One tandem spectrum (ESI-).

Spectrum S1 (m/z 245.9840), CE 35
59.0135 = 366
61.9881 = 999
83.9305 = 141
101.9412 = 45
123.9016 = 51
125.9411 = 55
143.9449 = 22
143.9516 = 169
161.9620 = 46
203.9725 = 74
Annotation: Likely inorganic or metal-containing ion. A better scan would help confirm this. Eluted at 106 s.

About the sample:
Species: Homo sapiens
Acquired on: Thermo Orbitrap Fusion Lumos Tribrid
Study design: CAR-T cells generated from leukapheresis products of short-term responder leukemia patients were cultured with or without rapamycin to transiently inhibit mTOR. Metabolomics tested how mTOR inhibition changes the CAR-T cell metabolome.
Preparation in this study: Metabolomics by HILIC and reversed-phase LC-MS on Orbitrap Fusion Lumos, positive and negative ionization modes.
Method: HILIC negative mode
Health: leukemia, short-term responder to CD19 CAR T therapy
Material: CAR-T cells
Treatment: rapamycin (mTOR inhibitor)
Project: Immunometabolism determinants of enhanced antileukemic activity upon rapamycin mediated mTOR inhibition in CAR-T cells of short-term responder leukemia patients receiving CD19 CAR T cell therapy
